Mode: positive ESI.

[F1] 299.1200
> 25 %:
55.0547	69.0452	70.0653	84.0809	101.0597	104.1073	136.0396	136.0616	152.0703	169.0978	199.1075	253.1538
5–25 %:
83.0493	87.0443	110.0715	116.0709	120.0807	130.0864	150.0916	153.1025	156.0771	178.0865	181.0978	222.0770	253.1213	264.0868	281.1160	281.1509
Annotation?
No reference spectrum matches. No confident formula. By mass alone: 153.1025 C8H13N2O+, 136.0616 C5H6N5+, 130.0864 C6H12NO2+, 120.0807 C8H10N+, 116.0709 C5H10NO2+, 104.1073 C5H14NO+, 101.0597 C5H9O2+, 87.0443 C4H7O2+, 84.0809 C5H10N+, 83.0493 C5H7O+, 70.0653 C4H8N+, 69.0452 C3H5N2+, 55.0547 C4H7+. Commonly read as 136.0616 (protonated adenine), 120.0807 (phenylalanine immonium), 104.1073 (choline), though other structures fit. RT 0.4 min.

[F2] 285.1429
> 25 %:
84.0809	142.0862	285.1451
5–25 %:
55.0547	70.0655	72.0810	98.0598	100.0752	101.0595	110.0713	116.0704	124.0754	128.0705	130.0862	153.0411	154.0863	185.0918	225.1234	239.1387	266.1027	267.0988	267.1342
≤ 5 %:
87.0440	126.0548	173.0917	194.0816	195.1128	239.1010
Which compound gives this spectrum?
Tentative composition C13H21N2O5+. RT 0.4 min.
Peak formulas, by exact mass: 285.1451: C13H21N2O5+ (precursor); 267.1342: C13H19N2O4+; 239.1387: C12H19N2O3+; 225.1234: C11H17N2O3+; 195.1128: C10H15N2O2+; 194.0816: C10H12NO3+; 185.0918: C8H13N2O3+; 173.0917: C7H13N2O3+; 154.0863: C8H12NO2+; 153.0411: C7H7NO3+•; 142.0862: C7H12NO2+; 130.0862: C6H12NO2+; 128.0705: C6H10NO2+; 126.0548: C6H8NO2+; 124.0754: C7H10NO+; 116.0704: C5H10NO2+; 101.0595: C5H9O2+; 100.0752: C5H10NO+; 98.0598: C5H8NO+; 87.0440: C4H7O2+; 84.0809: C5H10N+; 72.0810: C4H10N+; 70.0655: C4H8N+; 55.0547: C4H7+

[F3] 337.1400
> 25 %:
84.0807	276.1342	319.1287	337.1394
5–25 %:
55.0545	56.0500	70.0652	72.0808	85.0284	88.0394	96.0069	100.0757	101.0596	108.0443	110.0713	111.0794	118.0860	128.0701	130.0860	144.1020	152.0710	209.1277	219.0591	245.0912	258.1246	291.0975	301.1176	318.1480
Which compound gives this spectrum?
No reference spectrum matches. Formula candidates: C16H21N2O6+ (score 0.41, explains 92%). Mass differences fit H2O to 319.1287, C2H6O to 291.0975. By mass alone: 152.0710 C8H10NO2+, 144.1020 C7H14NO2+, 130.0860 C6H12NO2+, 118.0860 C5H12NO2+, 110.0713 C5H8N3+, 108.0443 C6H6NO+, 101.0596 C5H9O2+, 100.0757 C5H10NO+, 88.0394 C3H6NO2+, 85.0284 C4H5O2+, 84.0807 C5H10N+, 72.0808 C4H10N+, 70.0652 C4H8N+, 56.0500 C3H6N+, 55.0545 C4H7+. Commonly read as 84.0807 (lysine or pipecolate immonium), 70.0652 (proline immonium), though other structures fit. RT 0.5 min.

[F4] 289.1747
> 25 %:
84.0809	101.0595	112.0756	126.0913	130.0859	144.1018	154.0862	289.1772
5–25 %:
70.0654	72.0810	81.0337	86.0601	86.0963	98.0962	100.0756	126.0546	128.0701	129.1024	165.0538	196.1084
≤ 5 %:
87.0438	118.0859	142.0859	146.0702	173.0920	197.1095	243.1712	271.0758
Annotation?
Tentative composition C13H25N2O5+. A better scan would help confirm this. RT 0.5 min.
Peak formulas, by exact mass: 289.1772: C13H25N2O5+ (precursor); 243.1712: C12H23N2O3+; 196.1084: C11H16O3+•; 173.0920: C7H13N2O3+; 154.0862: C8H12NO2+; 144.1018: C7H14NO2+; 142.0859: C7H12NO2+; 130.0859: C6H12NO2+; 129.1024: C6H13N2O+; 128.0701: C6H10NO2+; 126.0913: C7H12NO+; 126.0546: C6H8NO2+; 118.0859: C5H12NO2+; 112.0756: C6H10NO+; 101.0595: C5H9O2+; 100.0756: C5H10NO+; 98.0962: C6H12N+; 87.0438: C4H7O2+; 86.0963: C5H12N+; 86.0601: C4H8NO+; 84.0809: C5H10N+; 81.0337: C5H5O+; 72.0810: C4H10N+; 70.0654: C4H8N+

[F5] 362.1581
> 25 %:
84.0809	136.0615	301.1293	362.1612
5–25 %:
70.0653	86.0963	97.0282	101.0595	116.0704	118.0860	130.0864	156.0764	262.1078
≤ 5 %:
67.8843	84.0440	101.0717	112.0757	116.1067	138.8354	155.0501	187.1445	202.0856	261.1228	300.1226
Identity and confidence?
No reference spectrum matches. No confident formula. By mass alone: 156.0764 C6H10N3O2+, 136.0615 C5H6N5+, 130.0864 C6H12NO2+, 118.0860 C5H12NO2+, 116.0704 C5H10NO2+, 112.0757 C6H10NO+, 101.0595 C5H9O2+, 97.0282 C5H5O2+, 86.0963 C5H12N+, 84.0809 C5H10N+, 70.0653 C4H8N+. Commonly read as 136.0615 (protonated adenine), 86.0963 (leucine or isoleucine immonium), 84.0809 (lysine or pipecolate immonium), though other structures fit. RT 0.5 min.

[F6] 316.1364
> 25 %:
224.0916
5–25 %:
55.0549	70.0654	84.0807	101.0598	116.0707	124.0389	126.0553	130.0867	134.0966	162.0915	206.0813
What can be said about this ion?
Tentative composition C12H23NNaO7+. Another ion of the same compound would help confirm this. RT 0.5 min.
Peak formulas, by exact mass: 224.0916: C11H14NO4+; 206.0813: C11H12NO3+; 162.0915: C10H12NO+; 134.0966: C9H12N+; 130.0867: C6H12NO2+; 126.0553: C6H8NO2+; 124.0389: C6H6NO2+; 116.0707: C5H10NO2+; 101.0598: C5H9O2+; 84.0807: C5H10N+; 70.0654: C4H8N+; 55.0549: C4H7+

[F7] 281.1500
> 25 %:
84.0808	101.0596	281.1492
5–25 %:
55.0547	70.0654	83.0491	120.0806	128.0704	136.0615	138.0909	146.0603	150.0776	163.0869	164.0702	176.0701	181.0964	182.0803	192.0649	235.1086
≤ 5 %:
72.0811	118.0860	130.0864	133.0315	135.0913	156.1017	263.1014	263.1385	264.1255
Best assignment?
Tentative composition C14H21N2O4+. A better scan would help confirm this. RT 0.5 min.
Peak formulas, by exact mass: 281.1492: C14H21N2O4+ (precursor); 263.1385: C14H19N2O3+; 235.1086: C12H15N2O3+; 192.0649: C10H10NO3+; 182.0803: C9H12NO3+; 181.0964: C9H13N2O2+; 176.0701: C10H10NO2+; 164.0702: C9H10NO2+; 163.0869: C9H11N2O+; 156.1017: C8H14NO2+; 146.0603: C9H8NO+; 138.0909: C8H12NO+; 135.0913: C8H11N2+; 130.0864: C6H12NO2+; 128.0704: C6H10NO2+; 120.0806: C8H10N+; 118.0860: C5H12NO2+; 101.0596: C5H9O2+; 84.0808: C5H10N+; 83.0491: C5H7O+; 72.0811: C4H10N+; 70.0654: C4H8N+; 55.0547: C4H7+
Structure candidates, most likely first: C[N+](C)(C)CC(=O)NC(Cc1ccc(O)cc1)C(=O)O as [M]+: 0.30; Val-Tyr, CC(C)C(N)C(=O)NC(Cc1ccc(O)cc1)C(=O)O as [M+H]+: 0.08; other: 0.62

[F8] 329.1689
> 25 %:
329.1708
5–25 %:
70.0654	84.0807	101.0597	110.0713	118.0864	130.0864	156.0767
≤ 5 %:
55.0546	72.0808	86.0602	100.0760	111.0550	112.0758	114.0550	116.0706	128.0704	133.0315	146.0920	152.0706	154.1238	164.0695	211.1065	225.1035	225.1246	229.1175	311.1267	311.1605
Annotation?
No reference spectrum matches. No confident formula. By mass alone: 156.0767 C6H10N3O2+, 152.0706 C8H10NO2+, 146.0920 C5H12N3O2+, 130.0864 C6H12NO2+, 128.0704 C6H10NO2+, 118.0864 C5H12NO2+, 116.0706 C5H10NO2+, 114.0550 C5H8NO2+, 112.0758 C6H10NO+, 111.0550 C5H7N2O+, 110.0713 C5H8N3+, 101.0597 C5H9O2+, 100.0760 C5H10NO+, 86.0602 C4H8NO+, 84.0807 C5H10N+, 72.0808 C4H10N+, 70.0654 C4H8N+, 55.0546 C4H7+. Commonly read as 110.0713 (histidine immonium), 84.0807 (lysine or pipecolate immonium), 70.0654 (proline immonium), though other structures fit. RT 0.4 min.

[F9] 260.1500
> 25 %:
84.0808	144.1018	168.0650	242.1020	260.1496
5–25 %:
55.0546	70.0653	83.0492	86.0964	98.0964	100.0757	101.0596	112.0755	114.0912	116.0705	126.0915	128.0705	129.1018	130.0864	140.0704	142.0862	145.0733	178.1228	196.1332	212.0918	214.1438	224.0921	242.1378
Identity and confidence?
Tentative composition C12H22NO5+. RT 0.5 min.
Peak formulas, by exact mass: 260.1496: C12H22NO5+ (precursor); 242.1378: C12H20NO4+; 214.1438: C11H20NO3+; 212.0918: C10H14NO4+; 196.1332: C11H18NO2+; 178.1228: C11H16NO+; 144.1018: C7H14NO2+; 142.0862: C7H12NO2+; 140.0704: C7H10NO2+; 130.0864: C6H12NO2+; 128.0705: C6H10NO2+; 126.0915: C7H12NO+; 116.0705: C5H10NO2+; 114.0912: C6H12NO+; 112.0755: C6H10NO+; 101.0596: C5H9O2+; 100.0757: C5H10NO+; 98.0964: C6H12N+; 86.0964: C5H12N+; 84.0808: C5H10N+; 83.0492: C5H7O+; 70.0653: C4H8N+; 55.0546: C4H7+

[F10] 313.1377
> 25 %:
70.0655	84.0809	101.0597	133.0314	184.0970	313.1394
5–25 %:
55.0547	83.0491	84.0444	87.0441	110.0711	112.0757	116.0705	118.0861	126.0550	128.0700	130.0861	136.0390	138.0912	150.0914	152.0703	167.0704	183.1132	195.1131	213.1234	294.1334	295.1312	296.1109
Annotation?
Tentative composition C14H21N2O6+. RT 0.4 min.
Peak formulas, by exact mass: 313.1394: C14H21N2O6+ (precursor); 213.1234: C10H17N2O3+; 195.1131: C10H15N2O2+; 184.0970: C9H14NO3+; 183.1132: C9H15N2O2+; 167.0704: C9H11O3+; 152.0703: C8H10NO2+; 150.0914: C9H12NO+; 138.0912: C8H12NO+; 136.0390: C7H6NO2+; 130.0861: C6H12NO2+; 128.0700: C6H10NO2+; 126.0550: C6H8NO2+; 118.0861: C5H12NO2+; 116.0705: C5H10NO2+; 112.0757: C6H10NO+; 101.0597: C5H9O2+; 87.0441: C4H7O2+; 84.0809: C5H10N+; 84.0444: C4H6NO+; 83.0491: C5H7O+; 70.0655: C4H8N+; 55.0547: C4H7+
Structure candidates for C14H20N2O6 [M+H]+, most likely first: O=C(O)CCC(=O)N1CCCC1C(=O)N1CCCC1C(=O)O (in silico): 0.12; other: 0.88

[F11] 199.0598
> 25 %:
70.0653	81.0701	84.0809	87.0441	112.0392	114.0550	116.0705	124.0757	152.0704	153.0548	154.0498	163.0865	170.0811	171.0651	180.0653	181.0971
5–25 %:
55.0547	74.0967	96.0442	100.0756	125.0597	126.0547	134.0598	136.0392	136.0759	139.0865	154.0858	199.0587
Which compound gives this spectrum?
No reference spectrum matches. No confident formula. Mass differences fit CO to 171.0651, CH2O2 to 153.0548, C2H2O3 to 125.0597. By mass alone: 154.0498 C7H8NO3+, 153.0548 C8H9O3+, 136.0759 C8H10NO+, 126.0547 C6H8NO2+, 125.0597 C7H9O2+, 96.0442 C5H6NO+, 87.0441 C4H7O2+, 81.0701 C6H9+, 55.0547 C4H7+. RT 0.4 min.

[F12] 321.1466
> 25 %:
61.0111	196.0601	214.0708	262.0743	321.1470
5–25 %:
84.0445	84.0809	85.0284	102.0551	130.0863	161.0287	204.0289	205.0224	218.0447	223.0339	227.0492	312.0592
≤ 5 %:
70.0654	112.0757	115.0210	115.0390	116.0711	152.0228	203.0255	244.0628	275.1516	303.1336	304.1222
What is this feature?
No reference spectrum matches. Formula candidates: C13H25N2O5S+ (score 0.49, explains 61%). Mass differences fit C3H9N to 262.0743. By mass alone: 130.0863 C6H12NO2+, 116.0711 C5H10NO2+, 115.0390 C5H7O3+, 112.0757 C6H10NO+, 102.0551 C4H8NO2+, 85.0284 C4H5O2+, 84.0809 C5H10N+, 84.0445 C4H6NO+, 70.0654 C4H8N+. Commonly read as 84.0809 (lysine or pipecolate immonium), 84.0445 (glutamate or glutamine fragment), though other structures fit. RT 0.4 min.

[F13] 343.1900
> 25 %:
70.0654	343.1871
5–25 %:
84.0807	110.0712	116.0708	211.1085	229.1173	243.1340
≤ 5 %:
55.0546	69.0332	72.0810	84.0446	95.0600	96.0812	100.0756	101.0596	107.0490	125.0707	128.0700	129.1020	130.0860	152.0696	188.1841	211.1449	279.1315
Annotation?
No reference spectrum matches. No confident formula. By mass alone: 130.0860 C6H12NO2+, 129.1020 C6H13N2O+, 125.0707 C6H9N2O+, 116.0708 C5H10NO2+, 110.0712 C5H8N3+, 107.0490 C7H7O+, 101.0596 C5H9O2+, 100.0756 C5H10NO+, 96.0812 C6H10N+, 95.0600 C5H7N2+, 84.0807 C5H10N+, 84.0446 C4H6NO+, 72.0810 C4H10N+, 70.0654 C4H8N+, 69.0332 C4H5O+, 55.0546 C4H7+. Commonly read as 110.0712 (histidine immonium), 84.0807 (lysine or pipecolate immonium), 70.0654 (proline immonium), though other structures fit. RT 0.5 min.

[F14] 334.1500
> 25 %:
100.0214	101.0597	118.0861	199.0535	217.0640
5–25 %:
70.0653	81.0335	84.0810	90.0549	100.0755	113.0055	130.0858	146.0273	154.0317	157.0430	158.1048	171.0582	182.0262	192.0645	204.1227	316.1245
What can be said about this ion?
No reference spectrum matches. No confident formula. By mass alone: 118.0861 C5H12NO2+, 101.0597 C5H9O2+, 100.0755 C5H10NO+, 90.0549 C3H8NO2+, 84.0810 C5H10N+, 81.0335 C5H5O+, 70.0653 C4H8N+. Commonly read as 84.0810 (lysine or pipecolate immonium), though other structures fit. RT 0.5 min.

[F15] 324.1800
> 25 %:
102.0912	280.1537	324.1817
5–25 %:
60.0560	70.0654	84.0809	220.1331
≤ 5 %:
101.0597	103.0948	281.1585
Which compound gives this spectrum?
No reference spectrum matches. Formula candidates: C17H26NO5+ (score 0.65, explains 70%). Assuming C17H26NO5+: fragments: 280.1537 C15H22NO4+, 220.1331 C13H18NO2+, 102.0912 C5H12NO+, 101.0597 C5H9O2+, 84.0809 C5H10N+, 70.0654 C4H8N+. RT 0.5 min.

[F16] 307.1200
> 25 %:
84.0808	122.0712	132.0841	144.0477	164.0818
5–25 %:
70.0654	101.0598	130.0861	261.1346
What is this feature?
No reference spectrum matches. No confident formula. By mass alone: 122.0712 C6H8N3+, 101.0598 C5H9O2+, 84.0808 C5H10N+, 70.0654 C4H8N+. Commonly read as 84.0808 (lysine or pipecolate immonium), though other structures fit. RT 0.4 min.

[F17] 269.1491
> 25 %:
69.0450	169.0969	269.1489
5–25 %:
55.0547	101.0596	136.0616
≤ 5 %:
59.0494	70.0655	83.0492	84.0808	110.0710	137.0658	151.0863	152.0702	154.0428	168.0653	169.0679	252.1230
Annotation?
[M+H]+ of C13H20N2O4; best candidate, uncertain: Cc1ncc(CO)c(CNC(C(=O)O)C(C)C)c1O. A better scan would help confirm this. RT 0.5 min.
Peak formulas, by exact mass: 269.1489: C13H21N2O4+ (precursor); 252.1230: C13H18NO4+; 169.0969: C8H13N2O2+; 168.0653: C8H10NO3+; 152.0702: C8H10NO2+; 151.0863: C8H11N2O+; 101.0596: C5H9O2+; 84.0808: C5H10N+; 83.0492: C5H7O+; 70.0655: C4H8N+; 69.0450: C3H5N2+; 59.0494: C3H7O+; 55.0547: C4H7+
Structure candidates for C13H20N2O4 [M+H]+, most likely first: Cc1ncc(CO)c(CNC(C(=O)O)C(C)C)c1O: 0.51; other: 0.49

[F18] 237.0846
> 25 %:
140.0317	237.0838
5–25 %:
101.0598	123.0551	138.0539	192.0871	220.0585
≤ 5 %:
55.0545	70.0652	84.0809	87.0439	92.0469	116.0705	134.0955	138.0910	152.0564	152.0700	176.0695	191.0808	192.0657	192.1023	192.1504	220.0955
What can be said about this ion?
Tentative composition C9H14N2NaO4+. RT 0.5 min.
Peak formulas, by exact mass: 237.0838: C9H14N2NaO4+ (precursor); 220.0585: C9H11NNaO4+; 152.0700: C8H10NO2+; 140.0317: C4H7NNaO3+; 138.0910: C8H12NO+; 138.0539: C7H8NO2+; 123.0551: C6H7N2O+; 116.0705: C5H10NO2+; 101.0598: C5H9O2+; 92.0469: C4H7NNa+; 87.0439: C4H7O2+; 84.0809: C5H10N+; 70.0652: C4H8N+; 55.0545: C4H7+

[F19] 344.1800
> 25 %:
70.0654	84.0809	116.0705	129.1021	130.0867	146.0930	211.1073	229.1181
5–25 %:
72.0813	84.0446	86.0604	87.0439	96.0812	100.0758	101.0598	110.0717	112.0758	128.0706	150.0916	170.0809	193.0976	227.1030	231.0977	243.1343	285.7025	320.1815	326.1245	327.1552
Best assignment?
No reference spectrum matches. Formula candidates: C15H26N3O6+ (score 0.62, explains 100%). Top candidate: [M+H]+ of C15H25N3O6. Assuming C15H26N3O6+: fragment formulas: 327.1552 C15H23N2O6+, 243.1343 C11H19N2O4+, 231.0977 C9H15N2O5+, 229.1181 C10H17N2O4+, 227.1030 C10H15N2O4+, 211.1073 C10H15N2O3+, 193.0976 C10H13N2O2+, 170.0809 C8H12NO3+, 150.0916 C9H12NO+, 146.0930 C5H12N3O2+, 130.0867 C6H12NO2+, 129.1021 C6H13N2O+, 128.0706 C6H10NO2+, 116.0705 C5H10NO2+, 112.0758 C6H10NO+, 110.0717 C5H8N3+, 101.0598 C5H9O2+, 100.0758 C5H10NO+, 96.0812 C6H10N+, 87.0439 C4H7O2+, 86.0604 C4H8NO+, 84.0809 C5H10N+, 84.0446 C4H6NO+, 72.0813 C4H10N+, 70.0654 C4H8N+. RT 0.5 min.

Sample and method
Organism: Mus musculus
Instrument: Q Exactive
This injection: treatment: MV; extract: methanol-water (1:1); material: stool; strain: C57BL/6N; latitude and longitude as deposited: 42.06 N, 87.67 W; time: surgery; sleep: ad libitum; method: C18 reverse phase, positive mode, Q Exactive
Study: ONR Primary - Stool
Tags: sleep, GNPS, ONR, Stool, Metabolomics
Repository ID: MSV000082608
